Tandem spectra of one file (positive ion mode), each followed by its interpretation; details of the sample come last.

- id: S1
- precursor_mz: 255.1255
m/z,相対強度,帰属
95.086,11,C7H11+
105.035,95,C7H5O+ benzoyl
106.037,4,
121.065,5,C8H9O+
121.102,5,C9H13+
123.082,8,C8H11O+
133.101,5,C10H13+
149.061,100,C9H9O2+ (*CCOC(=O)c1ccccc1)
150.065,6,
151.073,7,
169.091,7,
209.073,5,
[M+H]+ of C13H18O5, probably 2-[2-(2-hydroxyethoxy)ethoxy]ethyl benzoate, O=C(OCCOCCOCCO)c1ccccc1. tR 3.9 min.
Chance of each structure for C13H18O5 [M+H]+: 2-[2-(2-hydroxyethoxy)ethoxy]ethyl benzoate, O=C(OCCOCCOCCO)c1ccccc1: 0.77 | none of these: 0.23

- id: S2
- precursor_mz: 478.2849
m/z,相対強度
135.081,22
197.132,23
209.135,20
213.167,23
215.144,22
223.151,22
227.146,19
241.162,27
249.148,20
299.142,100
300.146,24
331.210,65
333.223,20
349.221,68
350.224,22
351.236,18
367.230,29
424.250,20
Losses from the precursor: 3 H2O to 424.250. Candidate ion formulas, none certain: C23H44NO7S+, score 0.28. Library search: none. tR 3.9 min.

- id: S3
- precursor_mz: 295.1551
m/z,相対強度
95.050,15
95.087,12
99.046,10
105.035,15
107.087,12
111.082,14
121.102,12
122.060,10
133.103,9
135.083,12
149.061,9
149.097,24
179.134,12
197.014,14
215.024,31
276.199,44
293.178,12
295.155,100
Losses from the precursor: C6H10O4 to 149.097, C6H10O5 to 133.103. Low-mass fragments fit 121.102 C9H13+, 111.082 C7H11O+, 107.087 C8H11+, 95.087 C7H11+. No formula scored well. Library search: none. tR 4.0 min.

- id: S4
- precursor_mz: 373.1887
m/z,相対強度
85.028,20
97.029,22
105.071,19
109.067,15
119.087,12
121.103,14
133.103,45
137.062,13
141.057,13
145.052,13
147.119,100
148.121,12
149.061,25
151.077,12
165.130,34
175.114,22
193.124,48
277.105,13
The ion is C18H29O8+. This scan alone may not settle the call. tR 4.0 min.

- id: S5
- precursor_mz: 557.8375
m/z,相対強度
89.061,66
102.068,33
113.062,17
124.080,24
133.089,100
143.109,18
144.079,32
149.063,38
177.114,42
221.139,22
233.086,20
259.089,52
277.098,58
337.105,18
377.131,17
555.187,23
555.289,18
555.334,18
Low-mass fragments fit 89.061 C4H9O2+. No formula scored well. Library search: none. tR 4.0 min.

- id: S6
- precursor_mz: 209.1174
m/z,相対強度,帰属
77.040,5,
95.051,14,C6H7O+
105.035,100,C7H5O+
106.039,5,
133.103,4,
149.061,42,C9H9O2+
C12H17O3+; most likely C12H16O3 as [M+H]+. No structure assigned. This scan alone may not settle the call. tR 4.0 min.
Chance of each structure for C12H16O3 [M+H]+: 2-propoxyethyl benzoate, CCCOCCOC(=O)c1ccccc1: 0.27 | 2-propan-2-yloxyethyl benzoate, CC(C)OCCOC(=O)c1ccccc1: 0.07 | none of these: 0.66

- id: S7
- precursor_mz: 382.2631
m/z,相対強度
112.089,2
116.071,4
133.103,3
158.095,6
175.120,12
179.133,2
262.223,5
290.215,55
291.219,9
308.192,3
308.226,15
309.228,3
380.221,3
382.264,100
Low-mass fragments fit 133.103 C10H13+, 116.071 C5H10NO2+. Candidate ion formulas, none certain: C18H40NO5S+, score 0.18. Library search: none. tR 4.1 min.

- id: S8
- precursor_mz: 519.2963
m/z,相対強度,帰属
84.082,36,C5H10N+
130.087,10,C6H12NO2+
147.118,10,C11H15+
164.109,32,
176.108,29,C11H14NO+
181.136,15,C10H17N2O+
194.121,13,
294.213,10,
373.253,14,
391.263,31,C22H35N2O4+
403.263,20,C23H35N2O4+
435.253,100,C23H35N2O6+
436.259,29,
447.255,21,
465.268,41,C22H41O10+
466.271,10,
501.284,10,C24H41N2O9+
519.291,14,C24H43N2O10+ precursor
Tentative composition C24H43N2O10+. This scan alone may not settle the call. tR 4.1 min.

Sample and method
Sample origin: Homo sapiens
Mass spectrometer: maXis
Preparation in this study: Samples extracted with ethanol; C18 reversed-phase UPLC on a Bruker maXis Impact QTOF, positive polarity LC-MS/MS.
Clinical group: healthy late preterm infant
Method: C18 RP-UPLC maXis Impact positive mode
Material: feces
Tags: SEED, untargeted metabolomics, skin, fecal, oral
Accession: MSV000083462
